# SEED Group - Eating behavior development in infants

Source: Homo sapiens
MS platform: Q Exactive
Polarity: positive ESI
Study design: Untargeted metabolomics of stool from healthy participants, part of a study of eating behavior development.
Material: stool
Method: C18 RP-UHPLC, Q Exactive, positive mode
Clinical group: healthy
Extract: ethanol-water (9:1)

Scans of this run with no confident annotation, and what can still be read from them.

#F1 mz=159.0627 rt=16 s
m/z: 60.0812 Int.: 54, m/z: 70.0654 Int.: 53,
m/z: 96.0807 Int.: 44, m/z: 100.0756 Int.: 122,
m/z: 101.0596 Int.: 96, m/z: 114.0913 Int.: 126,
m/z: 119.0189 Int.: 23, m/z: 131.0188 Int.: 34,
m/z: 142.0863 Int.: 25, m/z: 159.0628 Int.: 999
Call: No confident formula. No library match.

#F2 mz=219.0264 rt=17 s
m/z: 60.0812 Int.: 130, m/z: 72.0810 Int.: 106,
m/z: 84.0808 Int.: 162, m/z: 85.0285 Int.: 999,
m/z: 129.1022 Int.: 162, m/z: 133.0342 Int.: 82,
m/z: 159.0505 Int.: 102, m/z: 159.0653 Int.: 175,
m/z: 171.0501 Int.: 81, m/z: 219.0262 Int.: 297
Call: By mass alone: 85.0285 C4H5O2+. Often a marker: 85.0285 (the acylcarnitine marker); isomers are possible. No confident formula. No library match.

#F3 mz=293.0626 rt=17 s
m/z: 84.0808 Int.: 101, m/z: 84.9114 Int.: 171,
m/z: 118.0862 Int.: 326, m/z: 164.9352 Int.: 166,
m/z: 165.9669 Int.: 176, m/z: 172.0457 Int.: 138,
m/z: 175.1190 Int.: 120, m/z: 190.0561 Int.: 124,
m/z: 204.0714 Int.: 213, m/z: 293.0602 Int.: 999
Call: By mass alone: 118.0862 C5H12NO2+, 84.0808 C5H10N+. Often a marker: 84.0808 (lysine or pipecolate immonium); isomers are possible. No confident formula. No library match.

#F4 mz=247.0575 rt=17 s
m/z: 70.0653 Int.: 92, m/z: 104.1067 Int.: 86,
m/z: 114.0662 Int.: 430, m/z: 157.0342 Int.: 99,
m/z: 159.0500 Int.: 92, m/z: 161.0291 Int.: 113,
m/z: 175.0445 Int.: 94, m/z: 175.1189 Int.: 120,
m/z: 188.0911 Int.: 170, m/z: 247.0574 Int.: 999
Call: By mass alone: 70.0653 C4H8N+. Often a marker: 70.0653 (proline immonium); isomers are possible. No confident formula. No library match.

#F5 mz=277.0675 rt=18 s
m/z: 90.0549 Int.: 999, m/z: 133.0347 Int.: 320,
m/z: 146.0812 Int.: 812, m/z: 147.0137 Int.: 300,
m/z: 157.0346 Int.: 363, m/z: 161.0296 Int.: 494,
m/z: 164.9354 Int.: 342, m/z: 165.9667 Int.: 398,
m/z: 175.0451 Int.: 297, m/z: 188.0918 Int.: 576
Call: Best ion formula, uncertain: C12H14NaO6+. Another ion of the same compound would help confirm this.

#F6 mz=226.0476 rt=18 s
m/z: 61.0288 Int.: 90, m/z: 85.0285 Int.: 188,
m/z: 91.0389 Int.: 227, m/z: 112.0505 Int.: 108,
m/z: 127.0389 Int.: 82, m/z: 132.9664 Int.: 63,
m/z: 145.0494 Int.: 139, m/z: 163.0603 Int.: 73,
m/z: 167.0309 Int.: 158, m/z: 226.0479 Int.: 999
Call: Losses from the precursor: C2H8NO4P to 85.0285. By mass alone: 91.0389 C3H7O3+, 85.0285 C4H5O2+, 61.0288 C2H5O2+. No confident formula. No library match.

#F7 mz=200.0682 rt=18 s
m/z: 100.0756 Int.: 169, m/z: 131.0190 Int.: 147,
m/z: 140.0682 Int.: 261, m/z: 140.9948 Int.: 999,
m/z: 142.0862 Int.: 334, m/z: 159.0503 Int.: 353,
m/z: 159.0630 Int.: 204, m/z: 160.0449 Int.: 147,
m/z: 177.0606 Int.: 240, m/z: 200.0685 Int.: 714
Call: Best ion formula, uncertain: C7H15KNO3+. Another ion of the same compound would help confirm this.

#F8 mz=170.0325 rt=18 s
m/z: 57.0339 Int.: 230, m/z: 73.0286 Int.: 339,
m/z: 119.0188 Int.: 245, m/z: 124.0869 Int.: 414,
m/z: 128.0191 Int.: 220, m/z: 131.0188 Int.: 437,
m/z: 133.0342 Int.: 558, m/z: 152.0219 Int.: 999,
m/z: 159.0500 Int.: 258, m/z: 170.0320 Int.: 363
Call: Best ion formula, uncertain: C4H9KN3O2+. Another ion of the same compound would help confirm this. Some main peaks are unassigned, so the spectrum may be mixed.
